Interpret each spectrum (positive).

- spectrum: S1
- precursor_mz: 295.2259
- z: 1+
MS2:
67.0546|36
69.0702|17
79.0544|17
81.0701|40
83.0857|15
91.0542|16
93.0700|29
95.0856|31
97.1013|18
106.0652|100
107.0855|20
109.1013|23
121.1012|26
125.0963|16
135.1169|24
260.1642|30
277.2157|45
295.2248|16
The ion is C18H31O3+. Estimated probability 1.00. Retention 296 s.
Fragment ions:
  67.0546 C5H7+
  69.0702 C5H9+
  79.0544 C6H7+
  81.0701 C6H9+
  83.0857 C6H11+
  91.0542 C7H7+
  93.0700 C7H9+
  95.0856 C7H11+
  97.1013 C7H13+ (C11H18O3 lost)
  107.0855 C8H11+ (C10H20O3 lost)
  109.1013 C8H13+ (C10H18O3 lost)
  121.1012 C9H13+ (C9H18O3 lost)
  125.0963 C8H13O+ (C10H18O2 lost)
  135.1169 C10H15+ (C8H16O3 lost)
  277.2157 C18H29O2+ (H2O lost)
  295.2248 C18H31O3+ precursor

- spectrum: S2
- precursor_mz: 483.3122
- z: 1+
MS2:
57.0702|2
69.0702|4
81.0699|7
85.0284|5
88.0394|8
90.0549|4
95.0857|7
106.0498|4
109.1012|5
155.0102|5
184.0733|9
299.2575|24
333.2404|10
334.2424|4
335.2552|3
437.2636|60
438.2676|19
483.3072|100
By mass alone: 109.1012 C8H13+, 106.0498 C3H8NO3+, 95.0857 C7H11+, 90.0549 C3H8NO2+, 88.0394 C3H6NO2+, 85.0284 C4H5O2+, 81.0699 C6H9+, 69.0702 C5H9+. No confident formula. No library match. Retention 296 s.

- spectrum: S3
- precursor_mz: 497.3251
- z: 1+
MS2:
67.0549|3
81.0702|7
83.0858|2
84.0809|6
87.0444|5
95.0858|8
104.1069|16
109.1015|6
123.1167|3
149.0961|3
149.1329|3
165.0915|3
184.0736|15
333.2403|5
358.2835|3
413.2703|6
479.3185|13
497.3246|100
By mass alone: 149.1329 C11H17+, 123.1167 C9H15+, 109.1015 C8H13+, 104.1069 C5H14NO+, 95.0858 C7H11+, 87.0444 C4H7O2+, 84.0809 C5H10N+, 83.0858 C6H11+, 81.0702 C6H9+, 67.0549 C5H7+. Commonly read as 104.1069 (choline), 84.0809 (lysine or pipecolate immonium), though other structures fit. No confident formula. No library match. Retention 296 s.

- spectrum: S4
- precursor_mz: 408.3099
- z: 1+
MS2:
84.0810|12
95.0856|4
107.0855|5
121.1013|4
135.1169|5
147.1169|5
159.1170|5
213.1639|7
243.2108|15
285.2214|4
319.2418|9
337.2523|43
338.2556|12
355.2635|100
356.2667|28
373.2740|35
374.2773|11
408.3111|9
Tentatively 7alpha-hydroxy-3-oxo-5beta-cholan-24-oate, CC(CCC(=O)O)C1CCC2C3C(O)CC4CC(=O)CCC4(C)C3CCC12C or a related isomer (C24H38O4, [M+NH4]+). Likely class: Steroids and steroid derivatives. Estimated probability 0.67. Retention 298 s.
Fragment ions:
  95.0856 C7H11+
  107.0855 C8H11+
  121.1013 C9H13+
  135.1169 C10H15+
  147.1169 C11H15+
  159.1170 C12H15+
  213.1639 C16H21+ (C8H21NO4 lost)
  243.2108 C18H27+ (C6H15NO4 lost)
  319.2418 C24H31+ (H11NO4 lost)
  337.2523 C24H33O+ (H9NO3 lost)
  355.2635 C24H35O2+ (2 H2O + NH3 lost)
  373.2740 C24H37O3+ (H2O + NH3 lost)
  408.3111 C24H42NO4+ precursor
Possible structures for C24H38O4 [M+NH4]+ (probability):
  7alpha-hydroxy-3-oxo-5beta-cholan-24-oate, CC(CCC(=O)O)C1CCC2C3C(O)CC4CC(=O)CCC4(C)C3CCC12C: 0.41
  12alpha-hydroxy-3-oxo-5beta-cholan-24-oate, CC(CCC(=O)O)C1CCC2C3CCC4CC(=O)CCC4(C)C3CC(O)C12C: 0.24
  3beta-Hydroxy-11-oxo-5beta-cholan-24-oic Acid, CC(CCC(=O)O)C1CCC2C3CCC4CC(O)CCC4(C)C3C(=O)CC12C: 0.06
  CC(CCC(=O)O)C1CCC2C3CC(=O)C4CC(O)CCC4(C)C3CCC12C: 0.05
  other: 0.24

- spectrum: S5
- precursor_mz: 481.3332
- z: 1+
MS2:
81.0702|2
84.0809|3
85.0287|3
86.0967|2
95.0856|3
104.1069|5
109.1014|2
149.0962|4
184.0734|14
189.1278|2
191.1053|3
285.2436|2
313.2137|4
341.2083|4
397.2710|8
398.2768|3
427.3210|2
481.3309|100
By mass alone: 109.1014 C8H13+, 104.1069 C5H14NO+, 95.0856 C7H11+, 86.0967 C5H12N+, 85.0287 C4H5O2+, 84.0809 C5H10N+, 81.0702 C6H9+. Commonly read as 104.1069 (choline), 84.0809 (lysine or pipecolate immonium), though other structures fit. No confident formula. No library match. Retention 299 s.

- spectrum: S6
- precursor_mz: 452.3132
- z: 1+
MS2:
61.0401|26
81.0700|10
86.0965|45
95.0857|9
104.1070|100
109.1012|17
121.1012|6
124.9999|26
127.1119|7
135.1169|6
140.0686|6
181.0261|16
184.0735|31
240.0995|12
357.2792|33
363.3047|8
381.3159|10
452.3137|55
A weak lead: LPC O-14:1, C22H46NO6P, [M+H]+. Estimated probability 0.56. Retention 299 s.
Fragment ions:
  81.0700 C6H9+
  86.0965 C5H12N+
  95.0857 C7H11+
  104.1070 C5H14NO+
  109.1012 C8H13+
  121.1012 C9H13+
  124.9999 C2H6O4P+
  127.1119 C8H15O+
  135.1169 C10H15+
  181.0261 C5H10O5P+
  184.0735 C5H15NO4P+
  240.0995 C8H19NO5P+
  452.3137 C22H47NO6P+ precursor

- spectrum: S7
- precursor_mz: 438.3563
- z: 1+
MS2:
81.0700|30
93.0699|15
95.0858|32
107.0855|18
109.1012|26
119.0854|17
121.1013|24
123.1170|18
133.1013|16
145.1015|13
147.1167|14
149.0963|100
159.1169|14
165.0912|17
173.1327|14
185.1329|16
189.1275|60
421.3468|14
Tentative formulas, best first: C26H48NO4+ (96% of fragment height). Under C26H48NO4+: main product ions: 189.1275 C13H17O+, 185.1329 C14H17+, 173.1327 C13H17+, 165.0912 C10H13O2+, 159.1169 C12H15+, 149.0963 C10H13O+, 147.1167 C11H15+, 145.1015 C11H13+, 133.1013 C10H13+, 123.1170 C9H15+, 121.1013 C9H13+, 119.0854 C9H11+, 109.1012 C8H13+, 107.0855 C8H11+, 95.0858 C7H11+, 93.0699 C7H9+, 81.0700 C6H9+. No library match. Retention 299 s.

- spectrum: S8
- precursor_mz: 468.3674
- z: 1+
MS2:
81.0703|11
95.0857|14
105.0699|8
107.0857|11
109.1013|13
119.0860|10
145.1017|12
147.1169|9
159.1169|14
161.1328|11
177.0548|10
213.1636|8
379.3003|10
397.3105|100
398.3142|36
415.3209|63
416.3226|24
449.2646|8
Likely trihydroxycholestanoic acid, CC(CCCC(C)C1CCC2C3C(O)CC4CC(O)CCC4(C)C3CC(O)C12C)C(=O)O (C27H46O5, [M+NH4]+). Likely class: Steroids and steroid derivatives. Estimated probability 0.76. Retention 299 s.
Fragment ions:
  81.0703 C6H9+
  95.0857 C7H11+
  105.0699 C8H9+
  107.0857 C8H11+
  109.1013 C8H13+
  119.0860 C9H11+
  145.1017 C11H13+
  147.1169 C11H15+
  159.1169 C12H15+
  161.1328 C12H17+
  177.0548 C10H9O3+
  213.1636 C16H21+
  379.3003 C27H39O+ (H11NO4 lost)
  397.3105 C27H41O2+ (H9NO3 lost)
  415.3209 C27H43O3+ (2 H2O + NH3 lost)
Possible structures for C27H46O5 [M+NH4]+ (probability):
  trihydroxycholestanoic acid, CC(CCCC(C)C1CCC2C3C(O)CC4CC(O)CCC4(C)C3CC(O)C12C)C(=O)O: 0.76
  CC(CCCC(C)C1CC(O)C2C3C(O)CC4CC(O)CCC4(C)C3CCC12C)C(=O)O: 0.03
  other: 0.21

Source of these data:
Organism: Mus musculus
Instrument: Q Exactive
Method: C18 UHPLC, Q Exactive, positive mode
Strain: C57BL/6N
Material: feces
Study: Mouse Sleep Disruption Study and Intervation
Tags: Sleep Disruption
Accession: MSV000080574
